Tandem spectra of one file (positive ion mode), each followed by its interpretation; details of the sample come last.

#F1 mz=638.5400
s (40-100%) | 81.0700 [C6H9+] / 264.2685 [C18H34N+] / 277.2162 [C18H29O2+]
m (10-40%) | 67.0546 [C5H7+] / 69.0703 [C5H9+] / 71.0859 [C5H11+] / 79.0545 [C6H7+] / 93.0701 [C7H9+] / 95.0855 [C7H11+] / 97.1012 [C7H13+] / 99.0805 [C6H11O+] / 107.0856 [C8H11+] / 109.1011 [C8H13+] / 121.1012 [C9H13+] / 125.0962 [C8H13O+] / 135.1167 [C10H15+] / 151.1119 [C10H15O+] / 161.1325 [C12H17+] / 217.1436 [C11H21O4+] / 252.2690 [C17H34N+] / 259.2065 [C18H27O+] / 323.2583 [C20H35O3+]
Best ion formula, uncertain: C38H72NO6+. Observed at 5.9 min.

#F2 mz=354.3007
s (40-100%) | 312.2891 [C19H38NO2+ (C2H2O lost)] / 354.3006 [C21H40NO3+ (precursor)]
m (10-40%) | 60.0449 [C2H6NO+] / 69.0702 [C5H9+] / 81.0701 [C6H9+] / 83.0857 [C6H11+] / 95.0857 [C7H11+] / 97.1013 [C7H13+] / 142.1591 [C9H20N+] / 280.2629 [C18H34NO+ (C3H6O2 lost)] / 313.2926
w (0-10%) | 55.0548 [C4H7+] / 67.0546 [C5H7+] / 73.0288 [C3H5O2+] / 89.0597 / 103.0753 [C5H11O2+] / 109.1011 [C8H13+] / 154.1233 [C9H16NO+] / 245.2258 [C18H29+] / 263.2362 [C18H31O+ (C3H9NO2 lost)] / 308.8999 / 322.2742 [C20H36NO2+ (CH4O lost)]
Ion C21H40NO3+, likely [M+H]+ of C21H39NO3; structure open. Observed at 5.3 min.
Possible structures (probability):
18% methyl 10-acetamido-9-hydroxyoctadecanoate, CCCCCCCCC(NC(C)=O)C(O)CCCCCCCC(=O)OC as [M+H-H2O]+
8% CCCCCCCCC1N=C(C)OC1CCCCCCCC(=O)OC as [M+H]+
7% methyl 8-[(2S,3R)-1-acetyl-3-octylaziridin-2-yl]octanoate, CCCCCCCCC1C(CCCCCCCC(=O)OC)N1C(C)=O as [M+H]+
6% CCCCCCCCC1OC(C)=NC1CCCCCCCC(=O)OC as [M+H]+
61% not listed

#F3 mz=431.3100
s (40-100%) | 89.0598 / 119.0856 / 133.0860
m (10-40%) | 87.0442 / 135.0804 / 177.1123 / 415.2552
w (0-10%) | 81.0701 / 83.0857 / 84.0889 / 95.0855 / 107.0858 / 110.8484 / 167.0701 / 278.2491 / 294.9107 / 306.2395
Small ions: 119.0856 C9H11+, 89.0598 C4H9O2+, 87.0442 C4H7O2+. Possible markers: 89.0598 (polyethylene glycol unit). Ranked ion formulas (unconfirmed): C22H43N2O6+ (score 0.23, explains 85%). Observed at 5.8 min.

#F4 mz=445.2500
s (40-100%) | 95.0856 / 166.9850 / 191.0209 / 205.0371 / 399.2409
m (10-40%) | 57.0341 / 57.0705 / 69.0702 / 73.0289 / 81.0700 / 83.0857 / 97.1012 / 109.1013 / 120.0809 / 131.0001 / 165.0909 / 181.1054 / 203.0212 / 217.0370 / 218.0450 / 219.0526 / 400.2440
Small ions: 120.0809 C8H10N+, 109.1013 C8H13+, 97.1012 C7H13+, 95.0856 C7H11+, 83.0857 C6H11+, 81.0700 C6H9+, 73.0289 C3H5O2+, 69.0702 C5H9+, 57.0705 C4H9+, 57.0341 C3H5O+. Possible markers: 120.0809 (phenylalanine immonium). Observed at 5.3 min.

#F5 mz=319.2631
s (40-100%) | 121.1012 [C9H13+] / 319.2628 [C21H35O2+ (precursor)]
m (10-40%) | 67.0546 [C5H7+] / 69.0702 [C5H9+] / 81.0701 [C6H9+] / 93.0699 [C7H9+] / 95.0857 [C7H11+] / 105.0699 [C8H9+] / 107.0855 [C8H11+] / 109.1012 [C8H13+] / 119.0854 [C9H11+] / 133.1014 [C10H13+] / 135.1170 [C10H15+] / 137.1324 [C10H17+] / 147.1171 [C11H15+] / 177.1638 [C13H21+] / 203.1796 [C15H23+] / 235.1701 [C15H23O2+ (C6H12 lost)] / 245.2268 [C18H29+ (C3H6O2 lost)] / 269.2265 [C20H29+ (CH6O2 lost)] / 287.2364 [C20H31O+ (CH4O lost)] / 288.2404
A weak lead: FA 20:3;O methyl ester, C21H36O3, [M+H-H2O]+. Observed at 5.5 min.

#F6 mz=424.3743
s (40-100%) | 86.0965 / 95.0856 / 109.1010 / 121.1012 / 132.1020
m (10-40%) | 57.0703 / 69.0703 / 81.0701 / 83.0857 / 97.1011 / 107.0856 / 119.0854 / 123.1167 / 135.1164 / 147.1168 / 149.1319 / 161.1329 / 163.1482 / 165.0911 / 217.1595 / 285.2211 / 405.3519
Small ions: 163.1482 C12H19+, 161.1329 C12H17+, 149.1319 C11H17+, 147.1168 C11H15+, 135.1164 C10H15+, 123.1167 C9H15+, 121.1012 C9H13+, 119.0854 C9H11+, 109.1010 C8H13+, 107.0856 C8H11+, 97.1011 C7H13+, 95.0856 C7H11+, 86.0965 C5H12N+, 83.0857 C6H11+, 81.0701 C6H9+, 69.0703 C5H9+, 57.0703 C4H9+. Possible markers: 86.0965 (leucine or isoleucine immonium). Observed at 5.6 min.

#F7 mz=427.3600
s (40-100%) | 165.0913 [C10H13O2+]
m (10-40%) | 69.0703 [C5H9+] / 164.0835 [C10H12O2+•] / 205.1225 [C13H17O2+]
w (0-10%) | 55.0548 / 57.0704 [C4H9+] / 71.0859 / 81.0702 [C6H9+] / 83.0858 [C6H11+] / 95.0856 [C7H11+] / 97.1012 [C7H13+] / 109.1012 / 111.1170 / 123.1167 / 149.0966 [C10H13O+] / 163.1118 [C11H15O+] / 166.0944 / 175.1121 / 177.0913 [C11H13O2+] / 191.1072 [C12H15O2+] / 203.1071 [C13H15O2+] / 427.3562 [C29H47O2+ (precursor)]
Best ion formula, uncertain: C29H47O2+. A better scan would help confirm this. Observed at 6.2 min.

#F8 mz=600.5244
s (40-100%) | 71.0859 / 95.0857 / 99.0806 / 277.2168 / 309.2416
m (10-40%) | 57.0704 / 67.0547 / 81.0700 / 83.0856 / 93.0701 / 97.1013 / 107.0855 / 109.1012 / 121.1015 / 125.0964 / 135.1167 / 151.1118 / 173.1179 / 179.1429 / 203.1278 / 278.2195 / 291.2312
Small ions: 173.1179 C9H17O3+, 135.1167 C10H15+, 121.1015 C9H13+, 109.1012 C8H13+, 107.0855 C8H11+, 97.1013 C7H13+, 95.0857 C7H11+, 93.0701 C7H9+, 83.0856 C6H11+, 81.0700 C6H9+, 71.0859 C5H11+, 67.0547 C5H7+, 57.0704 C4H9+. Observed at 6.0 min.

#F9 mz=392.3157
s (40-100%) | 149.0235 [C8H5O3+] / 392.3163 [C24H42NO3+ (precursor)]
m (10-40%) | 57.0704 [C4H9+] / 71.0858 [C5H11+] / 73.0287 [C3H5O2+] / 95.0853 [C7H11+]
w (0-10%) | 67.0546 [C5H7+] / 70.0658 [C4H8N+] / 79.0546 [C6H7+] / 81.0700 [C6H9+] / 93.0700 [C7H9+] / 94.0650 [C6H8N+] / 97.1013 [C7H13+] / 107.0859 [C8H11+] / 109.1017 [C8H13+] / 116.0530 / 119.0852 [C9H11+] / 126.1283 [C8H16N+] / 166.1588 [C11H20N+] / 167.0337 / 212.1649 [C12H22NO2+] / 292.2288 [C18H30NO2+]
Best ion formula, uncertain: C24H42NO3+. Observed at 5.8 min.

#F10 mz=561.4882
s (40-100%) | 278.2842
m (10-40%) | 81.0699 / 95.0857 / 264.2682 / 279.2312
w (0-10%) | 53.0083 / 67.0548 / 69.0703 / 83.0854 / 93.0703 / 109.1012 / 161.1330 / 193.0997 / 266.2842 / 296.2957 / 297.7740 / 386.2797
Best ion formula, uncertain: C34H66NaO4+. This ion alone may not settle the call. Some main peaks are unassigned, so the spectrum may be mixed. Observed at 6.1 min.

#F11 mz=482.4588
s (40-100%) | 89.0598 / 236.2375 [C16H30N+] / 264.2686 [C18H34N+]
m (10-40%) | 57.0705 [C4H9+] / 71.0859 [C5H11+] / 81.0701 [C6H9+] / 85.1012 [C6H13+] / 133.0857 / 265.2719
w (0-10%) | 73.0287 [C3H5O2+] / 89.0843 / 92.9810 / 115.1087 / 121.1009 [C9H13+] / 142.1228 [C8H16NO+] / 177.1123 / 284.1829 / 340.7709
A weak lead: Cer 30:1;O2, C30H59NO3, [M+H]+. Observed at 6.0 min.

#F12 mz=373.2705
s (40-100%) | 73.0288 [C3H5O2+] / 89.0599 / 133.0860 / 373.2724 [C22H38NaO3+ (precursor)]
m (10-40%) | 90.0633 / 134.0892 / 177.1118 / 301.2116 / 327.1997
w (0-10%) | 55.0549 / 57.0705 [C4H9+] / 69.0700 / 71.0860 / 81.0701 [C6H9+] / 83.0855 [C6H11+] / 87.0442 / 93.0699 / 95.0855 [C7H11+] / 97.1011 / 186.7796 / 302.2135 / 328.2046
Best ion formula, uncertain: C22H38NaO3+. This ion alone may not settle the call. Observed at 5.4 min.

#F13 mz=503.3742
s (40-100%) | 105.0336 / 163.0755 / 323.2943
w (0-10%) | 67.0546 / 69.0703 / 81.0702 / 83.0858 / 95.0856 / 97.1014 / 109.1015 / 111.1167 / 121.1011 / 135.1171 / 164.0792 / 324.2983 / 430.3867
Ranked ion formulas (unconfirmed): C31H51O5+ (score 0.71, explains 85%). Assuming C31H51O5+: main product ions: 323.2943 C21H39O2+, 163.0755 C10H11O2+, 121.1011 C9H13+, 105.0336 C7H5O+, 95.0856 C7H11+, 83.0858 C6H11+, 81.0702 C6H9+, 69.0703 C5H9+. Observed at 6.1 min.

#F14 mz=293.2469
s (40-100%) | 67.0546 [C5H7+] / 81.0701 [C6H9+] / 95.0856 [C7H11+] / 109.1012 [C8H13+] / 123.1167 [C9H15+]
m (10-40%) | 69.0703 [C5H9+] / 121.1010 [C9H13+] / 135.1173 [C10H15+] / 137.1326 [C10H17+] / 184.8885 / 243.2100 [C18H27+ (CH6O2 lost)] / 261.2217 [C18H29O+ (CH4O lost)] / 293.2472 [C19H33O2+ (precursor)]
w (0-10%) | 83.0859 [C6H11+] / 93.0704 [C7H9+] / 96.0893 / 97.1016 [C7H13+] / 107.0860 [C8H11+] / 119.0863 [C9H11+] / 149.1333 [C11H17+] / 161.1333 [C12H17+] / 173.1331
A weak lead: FA 18:3 methyl ester, C19H32O2, [M+H]+. Observed at 5.4 min.

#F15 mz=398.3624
s (40-100%) | 86.0965 [C5H12N+] / 132.1020 [C6H14NO2+]
m (10-40%) | 55.0548 [C4H7+] / 57.0705 [C4H9+] / 83.0858 [C6H11+] / 101.0959 [C6H13O+] / 199.0732 / 299.1603
w (0-10%) | 69.0706 / 71.0860 [C5H11+] / 73.0288 / 81.0702 [C6H9+] / 87.0999 / 95.0856 [C7H11+] / 97.1013 [C7H13+] / 98.9841 / 109.1015 [C8H13+] / 133.1049 / 143.0106 / 379.3139
Tentatively 4-methyl-2-(octadecanoylamino)pentanoic acid, CCCCCCCCCCCCCCCCCC(=O)NC(CC(C)C)C(=O)O or a related isomer (C24H47NO3, [M+H]+). Observed at 5.5 min.
Possible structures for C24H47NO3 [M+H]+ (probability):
54% 4-methyl-2-(octadecanoylamino)pentanoic acid, CCCCCCCCCCCCCCCCCC(=O)NC(CC(C)C)C(=O)O
46% not listed

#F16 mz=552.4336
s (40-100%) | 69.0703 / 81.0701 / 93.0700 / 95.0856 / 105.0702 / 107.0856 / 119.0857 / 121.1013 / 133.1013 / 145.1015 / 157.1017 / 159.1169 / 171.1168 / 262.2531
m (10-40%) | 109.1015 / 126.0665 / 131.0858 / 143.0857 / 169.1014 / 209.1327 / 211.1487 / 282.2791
Small ions: 171.1168 C13H15+, 169.1014 C13H13+, 159.1169 C12H15+, 157.1017 C12H13+, 145.1015 C11H13+, 143.0857 C11H11+, 133.1013 C10H13+, 131.0858 C10H11+, 121.1013 C9H13+, 119.0857 C9H11+, 109.1015 C8H13+, 107.0856 C8H11+, 105.0702 C8H9+, 95.0856 C7H11+, 93.0700 C7H9+, 81.0701 C6H9+, 69.0703 C5H9+. Observed at 6.2 min.

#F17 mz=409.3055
s (40-100%) | 212.1645 [C12H22NO2+] / 337.2849 [C20H37N2O2+ (C3H4O2 lost)] / 379.2956 [C22H39N2O3+ (CH2O lost)]
m (10-40%) | 57.0704 [C4H9+] / 70.0655 [C4H8N+] / 81.0702 [C6H9+] / 95.0854 [C7H11+] / 168.1750 [C11H22N+] / 180.1383 [C11H18NO+] / 305.2581 [C19H33N2O+] / 338.2879 / 354.3018 [C21H40NO3+ (C2HNO lost)] / 380.2983
w (0-10%) | 67.0546 [C5H7+] / 69.0703 [C5H9+] / 89.0601 / 156.1386 [C9H18NO+] / 172.1154 / 288.2332 [C19H30NO+] / 347.2689 [C21H35N2O2+ (C2H6O2 lost)] / 367.2967 [C21H39N2O3+ (C2H2O lost)] / 409.3078 [C23H41N2O4+ (precursor)]
Best ion formula, uncertain: C23H41N2O4+. Observed at 5.8 min.

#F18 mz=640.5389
s (40-100%) | 60.0450 / 67.0547 [C5H7+] / 71.0860 [C5H11+] / 73.0652 [C4H9O+] / 81.0702 [C6H9+] / 95.0854 [C7H11+] / 109.1013 [C8H13+] / 135.1170 [C10H15+] / 161.1327 [C12H17+] / 277.2162 [C18H29O2+] / 397.3837
m (10-40%) | 55.0548 [C4H7+] / 57.0705 [C4H9+] / 69.0703 [C5H9+] / 83.0857 [C6H11+] / 93.0700 [C7H9+] / 97.1012 [C7H13+] / 107.0855 [C8H11+] / 121.1013 [C9H13+] / 147.1171 [C11H15+] / 149.1331 [C11H17+] / 227.1279 [C12H19O4+]
Best ion formula, uncertain: C34H74NO9+. This spectrum alone may not be enough to confirm it. Observed at 6.1 min.

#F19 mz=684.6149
s (40-100%) | 59.0497 [C3H7O+] / 60.0449 [C2H6NO+] / 262.2527 [C18H32N+] / 280.2638 [C18H34NO+]
m (10-40%) | 57.0340 [C3H5O+] / 57.0704 [C4H9+] / 67.0546 [C5H7+] / 69.0703 [C5H9+] / 79.0545 [C6H7+] / 81.0700 [C6H9+] / 83.0858 [C6H11+] / 87.0440 [C4H7O2+] / 89.0597 / 95.0853 [C7H11+] / 97.1013 [C7H13+] / 107.0857 [C8H11+] / 109.1015 [C8H13+] / 117.0912 [C6H13O2+] / 133.1012 [C10H13+] / 298.2736 [C18H36NO2+] / 666.6025 [C41H80NO5+ (H2O lost)] / 667.6058
Best ion formula, uncertain: C41H82NO6+. Observed at 5.5 min.

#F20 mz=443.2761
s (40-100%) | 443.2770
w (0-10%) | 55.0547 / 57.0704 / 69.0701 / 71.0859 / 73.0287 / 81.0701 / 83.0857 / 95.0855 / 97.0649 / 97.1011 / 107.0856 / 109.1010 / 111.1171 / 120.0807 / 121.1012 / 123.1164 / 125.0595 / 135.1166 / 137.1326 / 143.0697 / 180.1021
Small ions: 137.1326 C10H17+, 135.1166 C10H15+, 123.1164 C9H15+, 121.1012 C9H13+, 120.0807 C8H10N+, 111.1171 C8H15+, 109.1010 C8H13+, 107.0856 C8H11+, 97.1011 C7H13+, 95.0855 C7H11+, 83.0857 C6H11+, 81.0701 C6H9+, 73.0287 C3H5O2+, 71.0859 C5H11+, 69.0701 C5H9+, 57.0704 C4H9+, 55.0547 C4H7+. Possible markers: 120.0807 (phenylalanine immonium). Ranked ion formulas (unconfirmed): C27H39O5+ (score 0.13, explains 92%); C22H39N2O7+ (score 0.09, explains 100%). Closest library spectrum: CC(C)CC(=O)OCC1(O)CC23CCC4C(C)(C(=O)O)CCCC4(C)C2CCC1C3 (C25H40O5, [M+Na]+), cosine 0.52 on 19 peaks; too weak to name it. Observed at 5.6 min.

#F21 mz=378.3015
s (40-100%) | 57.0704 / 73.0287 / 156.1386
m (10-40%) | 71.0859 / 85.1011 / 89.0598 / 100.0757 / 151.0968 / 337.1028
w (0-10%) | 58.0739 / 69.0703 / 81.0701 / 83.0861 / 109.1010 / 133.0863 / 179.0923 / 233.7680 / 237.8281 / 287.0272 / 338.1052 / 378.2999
Ranked ion formulas (unconfirmed): C23H40NO3+ (score 0.63, explains 71%). Top candidate: [M+H]+ of C23H39NO3. Assuming C23H40NO3+: fragment formulas: 156.1386 C9H18NO+, 109.1010 C8H13+, 100.0757 C5H10NO+, 85.1011 C6H13+, 83.0861 C6H11+, 81.0701 C6H9+, 73.0287 C3H5O2+, 71.0859 C5H11+, 69.0703 C5H9+, 57.0704 C4H9+. Observed at 5.7 min.

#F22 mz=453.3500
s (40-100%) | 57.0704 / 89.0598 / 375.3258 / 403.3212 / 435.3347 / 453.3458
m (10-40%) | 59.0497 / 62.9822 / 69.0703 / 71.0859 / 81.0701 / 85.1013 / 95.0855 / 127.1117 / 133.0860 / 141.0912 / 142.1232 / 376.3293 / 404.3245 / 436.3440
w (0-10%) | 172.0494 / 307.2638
Small ions: 142.1232 C8H16NO+, 95.0855 C7H11+, 89.0598 C4H9O2+, 85.1013 C6H13+, 81.0701 C6H9+, 71.0859 C5H11+, 69.0703 C5H9+, 59.0497 C3H7O+, 57.0704 C4H9+. Possible markers: 89.0598 (polyethylene glycol unit). Observed at 5.4 min.

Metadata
Organism: Homo sapiens
MS platform: Q Exactive
Time: day 8
Method: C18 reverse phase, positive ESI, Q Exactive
Extract: ethanol-water (9:1)
Material: feces
Accession: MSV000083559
